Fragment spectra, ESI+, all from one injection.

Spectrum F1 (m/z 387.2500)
strong (>30%): 69.070 [C5H9+] 81.070 [C6H9+] 83.086 [C6H11+] 85.029 [C4H5O2+] 89.060 93.070 [C7H9+] 95.086 [C7H11+] 99.044 [C5H7O2+] 107.086 [C8H11+] 111.081 [C7H11O+] 125.096 [C8H13O+] 133.086 143.071 [C7H11O3+] 387.253 [C22H36NaO4+ (precursor)]
medium (5-30%): 67.055 [C5H7+] 97.065 [C6H9O+] 97.101 [C7H13+] 119.086 [C9H11+]
Assignment: Tentative composition C22H36NaO4+. Retention 2.8 min.

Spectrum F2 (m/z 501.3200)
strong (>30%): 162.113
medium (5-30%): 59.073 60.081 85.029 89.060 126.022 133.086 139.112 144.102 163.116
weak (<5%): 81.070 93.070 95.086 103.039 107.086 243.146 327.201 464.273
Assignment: Small ions: 89.060 C4H9O2+, 85.029 C4H5O2+, 60.081 C3H10N+. Often a marker: 85.029 (the acylcarnitine marker); isomers are possible. No confident formula. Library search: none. Retention 2.8 min.

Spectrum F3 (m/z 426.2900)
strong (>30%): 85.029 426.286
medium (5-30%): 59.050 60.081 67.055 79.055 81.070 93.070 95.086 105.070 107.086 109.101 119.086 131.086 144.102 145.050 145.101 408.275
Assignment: Small ions: 145.101 C11H13+, 131.086 C10H11+, 119.086 C9H11+, 109.101 C8H13+, 107.086 C8H11+, 105.070 C8H9+, 95.086 C7H11+, 93.070 C7H9+, 85.029 C4H5O2+, 81.070 C6H9+, 79.055 C6H7+, 67.055 C5H7+, 60.081 C3H10N+, 59.050 C3H7O+. Often a marker: 85.029 (the acylcarnitine marker); isomers are possible. No confident formula. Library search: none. Retention 2.8 min.

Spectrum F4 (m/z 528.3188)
strong (>30%): 297.221 298.224 299.235 [C21H31O+] 315.232 [C21H31O2+] 316.235 334.246
medium (5-30%): 81.070 [C6H9+] 85.029 [C4H5O2+] 85.065 [C5H9O+] 95.086 [C7H11+] 111.081 [C7H11O+] 123.117 [C9H15+] 141.018 [C6H5O4+] 147.117 [C11H15+] 255.211 [C19H27+] 256.214 281.226 [C21H29+] 317.240
Assignment: Ion C27H46NO9+, likely [M+NH4]+ of C27H42O9; structure open. A better scan would help confirm this. Retention 2.9 min.

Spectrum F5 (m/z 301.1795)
strong (>30%): 255.174 [C18H23O+] 261.110 301.180 [C19H25O3+ (precursor)]
medium (5-30%): 81.070 [C6H9+] 89.060 95.086 [C7H11+] 127.112 [C8H15O+] 133.086 133.101 155.107 [C9H15O2+] 157.101 [C12H13+] 159.117 [C12H15+] 181.101 [C14H13+] 185.133 [C14H17+] 211.148 [C16H19+] 237.164 [C18H21+] 267.195 283.172
Assignment: The ion is C19H25O3+. Retention 2.9 min.

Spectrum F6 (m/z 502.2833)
strong (>30%): 58.066 59.073 85.029 [C4H5O2+] 144.102 203.116 243.147 393.287
medium (5-30%): 60.081 81.070 [C6H9+] 89.060 133.101 242.139 [C12H20NO4+] 244.151 268.154 [C14H22NO4+] 313.224 336.217 [C19H30NO4+] 392.280 394.290
Assignment: Tentative composition C28H40NO7+. This spectrum alone may not be enough to confirm it. Retention 2.9 min.

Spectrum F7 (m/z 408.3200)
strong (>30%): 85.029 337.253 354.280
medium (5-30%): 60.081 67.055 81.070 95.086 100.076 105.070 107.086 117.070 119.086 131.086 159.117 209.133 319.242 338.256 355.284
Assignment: Small ions: 159.117 C12H15+, 131.086 C10H11+, 119.086 C9H11+, 117.070 C9H9+, 107.086 C8H11+, 105.070 C8H9+, 95.086 C7H11+, 85.029 C4H5O2+, 81.070 C6H9+, 67.055 C5H7+, 60.081 C3H10N+. Often a marker: 85.029 (the acylcarnitine marker); isomers are possible. No confident formula. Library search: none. Retention 3.0 min.

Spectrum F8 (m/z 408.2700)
strong (>30%): 85.029 [C4H5O2+] 408.276 [C21H39NNaO5+ (precursor)]
medium (5-30%): 60.081 [C3H10N+] 67.055 [C5H7+] 79.055 [C6H7+] 81.070 [C6H9+] 91.054 [C7H7+] 93.070 [C7H9+] 95.086 [C7H11+] 100.076 [C5H10NO+] 105.070 [C8H9+] 107.086 [C8H11+] 117.070 [C9H9+] 119.086 [C9H11+] 131.086 [C10H11+] 145.101 [C11H13+] 337.253 354.280
Assignment: Tentative composition C21H39NNaO5+. Another ion of the same compound would help confirm this. Retention 3.0 min.

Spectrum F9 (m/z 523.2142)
strong (>30%): 81.070 [C6H9+] 95.086 [C7H11+] 117.070 [C9H9+] 463.195 [C22H32NaO9+] 523.215 [C24H36NaO11+ (precursor)]
medium (5-30%): 71.049 [C4H7O+] 89.060 [C4H9O2+] 93.070 [C7H9+] 99.081 [C6H11O+] 105.070 [C8H9+] 107.086 [C8H11+] 109.101 [C8H13+] 131.086 [C10H11+] 133.101 143.086 [C11H11+] 159.117 [C12H15+] 201.128 [C14H17O+] 403.173 [C20H28NaO7+]
Assignment: Ion C24H36NaO11+, likely [M+Na]+ of C24H36O11; structure open. Another ion of the same compound would help confirm this. Retention 3.2 min.

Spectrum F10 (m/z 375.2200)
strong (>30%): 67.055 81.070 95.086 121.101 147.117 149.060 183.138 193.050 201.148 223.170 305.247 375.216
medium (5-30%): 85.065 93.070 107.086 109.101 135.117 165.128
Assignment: Ranked ion formulas (unconfirmed): C19H35O5S+ 0.51. If right, neutral C19H34O5S, [M+H]+. If C19H35O5S+: assigned ions: 223.170 C14H23O2+, 201.148 C11H21O3+, 183.138 C11H19O2+, 165.128 C11H17O+, 149.060 C9H9O2+, 147.117 C11H15+, 135.117 C10H15+, 121.101 C9H13+, 109.101 C8H13+, 107.086 C8H11+, 95.086 C7H11+, 93.070 C7H9+, 85.065 C5H9O+, 81.070 C6H9+, 67.055 C5H7+. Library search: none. Retention 3.3 min.

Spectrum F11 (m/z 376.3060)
strong (>30%): 81.070 [C6H9+] 95.086 [C7H11+] 149.060 [C9H9O2+] 193.050 201.148 [C11H21O3+] 223.170
medium (5-30%): 67.055 [C5H7+] 85.065 [C5H9O+] 93.070 [C7H9+] 105.034 [C7H5O+] 107.086 [C8H11+] 109.101 [C8H13+] 121.101 [C9H13+] 135.117 [C10H15+] 147.117 [C11H15+] 165.128 [C11H17O+] 183.138 [C11H19O2+] 305.247 [C20H33O2+]
Assignment: Ion C20H42NO5+, likely [M+NH4]+ of C20H38O5; structure open. A better scan would help confirm this. Retention 3.3 min.

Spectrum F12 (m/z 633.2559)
strong (>30%): 299.139 [C17H19N2O3+]
medium (5-30%): 67.055 [C5H7+] 89.060 93.070 [C7H9+] 95.086 [C7H11+] 97.101 [C7H13+] 107.086 [C8H11+] 121.101 [C9H13+] 125.096 [C8H13O+] 157.123 [C9H17O2+] 205.097 [C11H13N2O2+] 217.032 227.127 255.114 [C15H15N2O2+] 300.142 301.119 [C16H17N2O4+] 457.332 633.253 [C33H37N4O9+ (precursor)]
Assignment: Tentative composition C33H37N4O9+. This spectrum alone may not be enough to confirm it. Retention 3.3 min.

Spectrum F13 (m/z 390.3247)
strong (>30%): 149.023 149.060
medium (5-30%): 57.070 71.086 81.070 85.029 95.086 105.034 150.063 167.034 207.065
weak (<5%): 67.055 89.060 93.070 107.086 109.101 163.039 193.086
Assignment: Small ions: 95.086 C7H11+, 85.029 C4H5O2+, 81.070 C6H9+, 71.086 C5H11+, 57.070 C4H9+. No confident formula. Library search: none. Retention 3.3 min.

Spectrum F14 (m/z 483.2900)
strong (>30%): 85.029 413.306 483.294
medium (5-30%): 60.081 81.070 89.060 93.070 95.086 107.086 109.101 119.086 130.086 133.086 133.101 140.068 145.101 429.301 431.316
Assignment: Small ions: 145.101 C11H13+, 119.086 C9H11+, 109.101 C8H13+, 107.086 C8H11+, 95.086 C7H11+, 93.070 C7H9+, 89.060 C4H9O2+, 85.029 C4H5O2+, 81.070 C6H9+, 60.081 C3H10N+. Often a marker: 89.060 (polyethylene glycol unit), 85.029 (the acylcarnitine marker); isomers are possible. No confident formula. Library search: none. Retention 3.3 min.

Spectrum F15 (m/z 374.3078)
strong (>30%): 69.070 [C5H9+] 81.070 [C6H9+] 93.070 [C7H9+] 95.086 [C7H11+] 100.076 [C5H10NO+] 107.086 [C8H11+] 121.101 [C9H13+] 339.269 [C24H35O+] 356.295 [C24H38NO+]
medium (5-30%): 67.055 [C5H7+] 105.070 [C8H9+] 109.101 [C8H13+] 119.086 [C9H11+] 135.117 [C10H15+] 147.117 [C11H15+] 175.148 [C13H19+] 293.210 357.299
Assignment: Tentative composition C24H40NO2+. Retention 3.4 min.
Candidates, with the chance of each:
CC(CCC(N)=O)C1CCC2C3CC=C4CC(O)CCC4(C)C3CCC12C as [M+H]+ 16%
CC(CCC(N)=O)C1CCC2C3CC(O)C4CC(O)CCC4(C)C3CCC12C as [M+H-H2O]+ (in silico) 5%
other 79%

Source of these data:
Organism or sample type: Homo sapiens
Mass spectrometer: Q Exactive
Sample: material: feces; time: day 6; extract: ethanol-water (9:1); method: C18 reverse phase, positive ESI, Q Exactive
